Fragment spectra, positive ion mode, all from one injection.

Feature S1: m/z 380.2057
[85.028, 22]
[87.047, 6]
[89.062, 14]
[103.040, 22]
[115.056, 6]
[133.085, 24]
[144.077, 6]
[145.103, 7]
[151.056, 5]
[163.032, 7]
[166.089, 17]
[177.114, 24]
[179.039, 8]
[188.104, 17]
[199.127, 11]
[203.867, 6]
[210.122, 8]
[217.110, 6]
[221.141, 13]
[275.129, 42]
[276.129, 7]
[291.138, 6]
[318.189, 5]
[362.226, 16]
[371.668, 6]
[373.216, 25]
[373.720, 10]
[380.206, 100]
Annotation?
Ion formula probably C20H30NO6+. A better scan would help confirm this. Observed at 191 s.

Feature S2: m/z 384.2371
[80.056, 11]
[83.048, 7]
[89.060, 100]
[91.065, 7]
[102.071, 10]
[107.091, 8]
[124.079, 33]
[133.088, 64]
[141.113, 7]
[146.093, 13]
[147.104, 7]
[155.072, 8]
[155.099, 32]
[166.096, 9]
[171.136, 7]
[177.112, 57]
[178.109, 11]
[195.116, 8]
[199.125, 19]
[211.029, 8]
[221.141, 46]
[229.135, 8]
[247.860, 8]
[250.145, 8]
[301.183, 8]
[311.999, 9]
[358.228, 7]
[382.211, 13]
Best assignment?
C20H34NO6+; most likely C20H33NO6 as [M+H]+. No structure assigned. A better scan would help confirm this. Observed at 193 s.
Fragment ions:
- 83.048 C5H7O+
- 89.060 C4H9O2+
- 133.088 C9H11N+•
- 177.112 C8H17O4+
- 195.116 C15H15+
- 221.141 C13H19NO2+•

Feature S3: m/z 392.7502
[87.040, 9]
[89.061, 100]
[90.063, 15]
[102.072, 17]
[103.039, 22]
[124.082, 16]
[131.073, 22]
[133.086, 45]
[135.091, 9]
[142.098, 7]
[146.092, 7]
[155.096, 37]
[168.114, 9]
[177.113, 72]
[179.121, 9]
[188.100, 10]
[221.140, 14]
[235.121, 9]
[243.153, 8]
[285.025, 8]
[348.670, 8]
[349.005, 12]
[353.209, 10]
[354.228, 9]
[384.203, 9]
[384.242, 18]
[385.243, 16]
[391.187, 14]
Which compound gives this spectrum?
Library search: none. Formula: undetermined. By mass alone: 135.091 C8H11N2+, 133.086 C6H13O3+, 103.039 C4H7O3+. Often a marker: 133.086 (polyethylene glycol unit); isomers are possible. Observed at 193 s.

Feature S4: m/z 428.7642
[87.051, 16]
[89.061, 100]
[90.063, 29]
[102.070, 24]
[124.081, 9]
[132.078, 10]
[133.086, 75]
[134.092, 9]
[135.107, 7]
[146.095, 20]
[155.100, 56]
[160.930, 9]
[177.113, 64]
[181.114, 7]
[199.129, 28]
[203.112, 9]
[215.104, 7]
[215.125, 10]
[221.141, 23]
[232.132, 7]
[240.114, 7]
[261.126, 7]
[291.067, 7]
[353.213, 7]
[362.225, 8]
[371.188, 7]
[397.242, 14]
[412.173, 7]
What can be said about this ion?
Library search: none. Formula: undetermined. By mass alone: 133.086 C6H13O3+. Often a marker: 133.086 (polyethylene glycol unit); isomers are possible. Observed at 199 s.

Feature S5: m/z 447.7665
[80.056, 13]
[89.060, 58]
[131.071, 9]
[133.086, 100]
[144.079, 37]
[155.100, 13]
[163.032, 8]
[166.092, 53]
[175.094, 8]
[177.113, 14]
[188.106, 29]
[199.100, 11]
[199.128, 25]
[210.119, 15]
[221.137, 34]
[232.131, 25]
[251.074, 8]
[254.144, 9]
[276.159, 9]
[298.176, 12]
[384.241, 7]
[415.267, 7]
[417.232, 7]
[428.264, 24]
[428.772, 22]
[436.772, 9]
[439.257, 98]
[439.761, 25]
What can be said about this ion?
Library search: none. Formula: undetermined. By mass alone: 133.086 C6H13O3+, 131.071 C6H11O3+, 89.060 C4H9O2+. Often a marker: 133.086 (polyethylene glycol unit), 89.060 (polyethylene glycol unit); isomers are possible. Observed at 198 s.

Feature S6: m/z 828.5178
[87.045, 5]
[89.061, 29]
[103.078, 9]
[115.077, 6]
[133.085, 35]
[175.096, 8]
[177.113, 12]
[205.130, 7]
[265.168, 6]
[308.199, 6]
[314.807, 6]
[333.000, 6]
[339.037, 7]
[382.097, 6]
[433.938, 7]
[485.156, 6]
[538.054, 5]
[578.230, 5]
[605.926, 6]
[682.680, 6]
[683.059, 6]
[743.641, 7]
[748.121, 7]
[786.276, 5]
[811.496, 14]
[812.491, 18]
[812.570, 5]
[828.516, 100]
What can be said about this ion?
Ion formula probably C36H78NO19+. A better scan would help confirm this. Observed at 196 s.

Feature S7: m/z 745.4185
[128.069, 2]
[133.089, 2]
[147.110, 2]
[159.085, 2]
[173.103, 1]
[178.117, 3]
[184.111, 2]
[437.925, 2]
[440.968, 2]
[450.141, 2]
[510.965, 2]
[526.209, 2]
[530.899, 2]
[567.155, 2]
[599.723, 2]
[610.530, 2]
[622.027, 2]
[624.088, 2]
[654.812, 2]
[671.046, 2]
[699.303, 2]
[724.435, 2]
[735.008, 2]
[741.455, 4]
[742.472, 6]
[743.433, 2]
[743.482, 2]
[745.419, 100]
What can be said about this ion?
Ion formula probably C32H66NaO17+. A better scan would help confirm this. Observed at 191 s.

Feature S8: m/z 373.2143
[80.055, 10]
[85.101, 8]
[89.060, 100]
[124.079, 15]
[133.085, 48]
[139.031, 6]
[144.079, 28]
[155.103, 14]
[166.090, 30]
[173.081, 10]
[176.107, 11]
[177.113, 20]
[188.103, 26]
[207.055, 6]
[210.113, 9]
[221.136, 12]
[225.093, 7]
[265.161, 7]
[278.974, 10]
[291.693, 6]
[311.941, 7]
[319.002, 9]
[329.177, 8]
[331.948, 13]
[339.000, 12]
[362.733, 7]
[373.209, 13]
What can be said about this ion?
Probably not a sample metabolite as such: magnesium adduct ion, MgC11H33N4O8+. Observed at 190 s.

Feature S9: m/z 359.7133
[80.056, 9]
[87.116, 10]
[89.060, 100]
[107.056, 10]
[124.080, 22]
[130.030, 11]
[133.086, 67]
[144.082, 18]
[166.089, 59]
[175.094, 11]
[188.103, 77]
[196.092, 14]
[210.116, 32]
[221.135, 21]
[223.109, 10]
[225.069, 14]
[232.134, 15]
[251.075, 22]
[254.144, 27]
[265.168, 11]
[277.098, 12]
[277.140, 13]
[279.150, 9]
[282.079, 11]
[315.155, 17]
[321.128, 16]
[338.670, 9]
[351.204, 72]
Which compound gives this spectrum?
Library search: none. Formula: undetermined. By mass alone: 133.086 C6H13O3+, 89.060 C4H9O2+. Often a marker: 133.086 (polyethylene glycol unit), 89.060 (polyethylene glycol unit); isomers are possible. Observed at 187 s.

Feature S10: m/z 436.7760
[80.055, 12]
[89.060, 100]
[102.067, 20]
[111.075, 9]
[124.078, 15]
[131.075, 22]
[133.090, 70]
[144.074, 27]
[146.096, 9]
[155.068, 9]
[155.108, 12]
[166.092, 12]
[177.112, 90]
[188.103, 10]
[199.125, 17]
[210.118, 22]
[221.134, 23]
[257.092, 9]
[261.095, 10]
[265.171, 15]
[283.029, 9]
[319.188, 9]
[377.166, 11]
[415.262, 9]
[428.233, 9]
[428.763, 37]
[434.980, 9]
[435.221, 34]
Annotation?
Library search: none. Formula: undetermined. By mass alone: 146.096 C10H12N+, 89.060 C4H9O2+. Often a marker: 89.060 (polyethylene glycol unit); isomers are possible. Observed at 198 s.

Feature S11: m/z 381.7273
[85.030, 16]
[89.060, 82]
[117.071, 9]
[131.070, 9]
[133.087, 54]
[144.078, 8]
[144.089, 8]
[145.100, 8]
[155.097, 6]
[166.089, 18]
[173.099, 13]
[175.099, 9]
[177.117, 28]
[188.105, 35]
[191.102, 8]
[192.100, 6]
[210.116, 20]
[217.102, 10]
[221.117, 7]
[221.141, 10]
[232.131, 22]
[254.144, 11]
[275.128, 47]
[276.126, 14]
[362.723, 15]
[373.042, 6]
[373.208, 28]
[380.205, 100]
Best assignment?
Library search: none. Formula: undetermined. By mass alone: 145.100 C11H13+, 133.087 C6H13O3+, 89.060 C4H9O2+. Often a marker: 133.087 (polyethylene glycol unit), 89.060 (polyethylene glycol unit); isomers are possible. Observed at 190 s.

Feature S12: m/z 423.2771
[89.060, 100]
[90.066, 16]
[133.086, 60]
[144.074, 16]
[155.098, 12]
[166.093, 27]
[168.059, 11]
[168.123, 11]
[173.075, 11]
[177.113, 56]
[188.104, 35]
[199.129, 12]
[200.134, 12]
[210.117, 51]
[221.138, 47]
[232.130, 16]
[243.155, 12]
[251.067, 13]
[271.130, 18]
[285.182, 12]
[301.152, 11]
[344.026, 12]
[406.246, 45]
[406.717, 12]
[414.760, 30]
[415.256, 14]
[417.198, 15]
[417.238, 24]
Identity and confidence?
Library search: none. Formula: undetermined. By mass alone: 133.086 C6H13O3+, 89.060 C4H9O2+. Often a marker: 133.086 (polyethylene glycol unit), 89.060 (polyethylene glycol unit); isomers are possible. Observed at 196 s.

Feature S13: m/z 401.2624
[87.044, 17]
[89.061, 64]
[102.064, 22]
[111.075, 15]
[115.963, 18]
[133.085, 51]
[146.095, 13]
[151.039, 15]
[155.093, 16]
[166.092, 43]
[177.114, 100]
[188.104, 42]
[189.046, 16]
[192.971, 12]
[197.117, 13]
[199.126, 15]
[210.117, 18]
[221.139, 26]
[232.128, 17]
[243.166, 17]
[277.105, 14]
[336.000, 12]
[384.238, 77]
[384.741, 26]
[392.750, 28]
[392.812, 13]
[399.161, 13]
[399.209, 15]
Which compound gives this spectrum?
Ion formula probably C20H37N2O6+. A better scan would help confirm this. Observed at 193 s.

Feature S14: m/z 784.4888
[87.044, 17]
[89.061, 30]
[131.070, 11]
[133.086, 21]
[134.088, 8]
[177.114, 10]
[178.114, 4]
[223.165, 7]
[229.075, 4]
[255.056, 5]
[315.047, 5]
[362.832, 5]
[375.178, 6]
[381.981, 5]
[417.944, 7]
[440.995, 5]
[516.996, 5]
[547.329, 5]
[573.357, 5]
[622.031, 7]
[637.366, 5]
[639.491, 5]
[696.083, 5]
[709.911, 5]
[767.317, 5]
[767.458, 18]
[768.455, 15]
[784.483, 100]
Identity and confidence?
Ion formula probably C34H74NO18+. Observed at 192 s.

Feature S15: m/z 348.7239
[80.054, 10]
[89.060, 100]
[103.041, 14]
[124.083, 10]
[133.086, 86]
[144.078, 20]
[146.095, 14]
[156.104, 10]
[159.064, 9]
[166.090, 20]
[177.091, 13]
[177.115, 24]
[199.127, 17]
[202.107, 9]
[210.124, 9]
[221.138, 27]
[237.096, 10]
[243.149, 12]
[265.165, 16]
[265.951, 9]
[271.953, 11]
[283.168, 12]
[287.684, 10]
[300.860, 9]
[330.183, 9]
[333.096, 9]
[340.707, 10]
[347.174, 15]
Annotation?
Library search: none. Formula: undetermined. By mass alone: 133.086 C6H13O3+, 89.060 C4H9O2+. Often a marker: 133.086 (polyethylene glycol unit), 89.060 (polyethylene glycol unit); isomers are possible. Observed at 186 s.

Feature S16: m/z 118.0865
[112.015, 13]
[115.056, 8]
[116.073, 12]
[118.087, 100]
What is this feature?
Ion formula probably C5H12NO2+. Observed at 184 s.

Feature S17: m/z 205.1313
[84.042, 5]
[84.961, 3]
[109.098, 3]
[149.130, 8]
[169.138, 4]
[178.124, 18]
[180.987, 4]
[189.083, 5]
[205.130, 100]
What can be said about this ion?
Ion formula C10H18N2NaO+; adduct and structure open. A better scan would help confirm this. Observed at 197 s.

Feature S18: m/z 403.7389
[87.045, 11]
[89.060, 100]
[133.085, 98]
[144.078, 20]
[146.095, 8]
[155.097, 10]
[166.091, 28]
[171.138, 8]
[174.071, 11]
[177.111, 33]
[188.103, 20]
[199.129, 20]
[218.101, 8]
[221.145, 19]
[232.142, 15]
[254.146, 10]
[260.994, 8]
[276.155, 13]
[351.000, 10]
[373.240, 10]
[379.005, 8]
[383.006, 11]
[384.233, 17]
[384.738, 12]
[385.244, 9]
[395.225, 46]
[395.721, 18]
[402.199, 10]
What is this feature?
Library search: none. Formula: undetermined. By mass alone: 171.138 C10H19O2+, 89.060 C4H9O2+. Often a marker: 89.060 (polyethylene glycol unit); isomers are possible. Observed at 194 s.

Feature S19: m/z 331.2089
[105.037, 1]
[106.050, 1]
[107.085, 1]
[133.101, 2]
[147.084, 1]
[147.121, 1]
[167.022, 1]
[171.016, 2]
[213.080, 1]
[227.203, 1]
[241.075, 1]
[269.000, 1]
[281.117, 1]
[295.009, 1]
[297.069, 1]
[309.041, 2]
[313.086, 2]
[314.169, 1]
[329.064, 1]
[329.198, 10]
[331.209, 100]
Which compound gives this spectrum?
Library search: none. Formula: undetermined. By mass alone: 133.101 C10H13+, 107.085 C8H11+, 106.050 C3H8NO3+. Observed at 199 s.

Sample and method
Organism: Homo sapiens
Instrument: maXis
Study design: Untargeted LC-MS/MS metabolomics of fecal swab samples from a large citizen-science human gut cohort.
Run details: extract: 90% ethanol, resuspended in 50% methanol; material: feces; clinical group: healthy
Study: AmericanGut3K dataset
Tags: Fecal
